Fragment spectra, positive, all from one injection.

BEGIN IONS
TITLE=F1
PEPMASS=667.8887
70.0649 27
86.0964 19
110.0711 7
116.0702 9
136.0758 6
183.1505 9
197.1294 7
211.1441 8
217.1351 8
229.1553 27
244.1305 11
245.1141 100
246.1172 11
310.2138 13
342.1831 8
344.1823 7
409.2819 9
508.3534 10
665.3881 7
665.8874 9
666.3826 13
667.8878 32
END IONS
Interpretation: Small ions: 136.0758 C8H10NO+, 116.0702 C5H10NO2+, 110.0711 C5H8N3+, 86.0964 C5H12N+, 70.0649 C4H8N+. No formula scored well. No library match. Elutes at 7.3 min.

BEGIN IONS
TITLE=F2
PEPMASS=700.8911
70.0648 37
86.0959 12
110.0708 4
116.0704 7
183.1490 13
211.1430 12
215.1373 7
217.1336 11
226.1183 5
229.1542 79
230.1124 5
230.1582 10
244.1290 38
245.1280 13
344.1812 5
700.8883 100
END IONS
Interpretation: Small ions: 116.0704 C5H10NO2+, 110.0708 C5H8N3+, 86.0959 C5H12N+, 70.0648 C4H8N+. No formula scored well. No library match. Elutes at 7.3 min.

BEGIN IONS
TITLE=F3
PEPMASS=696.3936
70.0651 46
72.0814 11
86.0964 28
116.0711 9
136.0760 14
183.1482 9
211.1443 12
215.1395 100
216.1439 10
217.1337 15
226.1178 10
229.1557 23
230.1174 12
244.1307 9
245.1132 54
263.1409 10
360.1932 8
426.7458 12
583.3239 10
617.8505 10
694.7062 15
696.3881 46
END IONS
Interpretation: Small ions: 86.0964 C5H12N+, 70.0651 C4H8N+. No formula scored well. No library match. Elutes at 7.3 min.

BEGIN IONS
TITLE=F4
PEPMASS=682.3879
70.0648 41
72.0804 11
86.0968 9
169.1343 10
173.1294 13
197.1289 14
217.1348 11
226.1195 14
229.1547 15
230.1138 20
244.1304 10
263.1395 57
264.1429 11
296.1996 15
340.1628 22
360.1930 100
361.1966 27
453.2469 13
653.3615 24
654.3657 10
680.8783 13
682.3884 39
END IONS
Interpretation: Small ions: 72.0804 C4H10N+, 70.0648 C4H8N+. No formula scored well. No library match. Elutes at 7.3 min.

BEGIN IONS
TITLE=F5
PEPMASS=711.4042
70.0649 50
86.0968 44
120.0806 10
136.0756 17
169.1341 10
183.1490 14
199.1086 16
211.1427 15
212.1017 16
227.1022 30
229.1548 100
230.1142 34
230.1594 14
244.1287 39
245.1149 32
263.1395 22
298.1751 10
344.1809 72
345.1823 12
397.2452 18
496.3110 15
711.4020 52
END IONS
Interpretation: Small ions: 136.0756 C8H10NO+, 86.0968 C5H12N+, 70.0649 C4H8N+. No formula scored well. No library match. Elutes at 7.3 min.

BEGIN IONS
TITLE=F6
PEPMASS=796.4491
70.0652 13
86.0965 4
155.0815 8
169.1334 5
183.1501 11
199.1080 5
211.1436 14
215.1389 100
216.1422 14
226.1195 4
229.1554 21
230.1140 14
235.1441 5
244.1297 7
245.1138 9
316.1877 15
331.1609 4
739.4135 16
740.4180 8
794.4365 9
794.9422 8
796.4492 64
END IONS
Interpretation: Small ions: 155.0815 C7H11N2O2+, 70.0652 C4H8N+. No formula scored well. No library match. Elutes at 7.3 min.

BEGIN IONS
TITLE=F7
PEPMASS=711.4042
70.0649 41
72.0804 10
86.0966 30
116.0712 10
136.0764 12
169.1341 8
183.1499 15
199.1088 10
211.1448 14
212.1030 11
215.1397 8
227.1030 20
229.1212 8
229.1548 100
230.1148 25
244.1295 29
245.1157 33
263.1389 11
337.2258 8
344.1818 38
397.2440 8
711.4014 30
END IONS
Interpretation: Small ions: 86.0966 C5H12N+, 72.0804 C4H10N+, 70.0649 C4H8N+. No formula scored well. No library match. Elutes at 7.3 min.

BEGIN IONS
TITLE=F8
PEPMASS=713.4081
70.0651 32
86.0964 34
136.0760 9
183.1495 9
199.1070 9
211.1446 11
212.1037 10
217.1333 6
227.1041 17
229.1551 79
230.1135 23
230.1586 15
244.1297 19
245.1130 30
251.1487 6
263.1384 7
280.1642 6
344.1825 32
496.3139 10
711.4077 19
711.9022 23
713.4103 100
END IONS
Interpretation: Small ions: 86.0964 C5H12N+, 70.0651 C4H8N+. No formula scored well. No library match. Elutes at 7.3 min.

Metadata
Instrument: impact
Sample: run type: medium control; extract: solid-phase extraction; medium: LB; time: 24 h
Title: Burkholderia trimethoprim LB
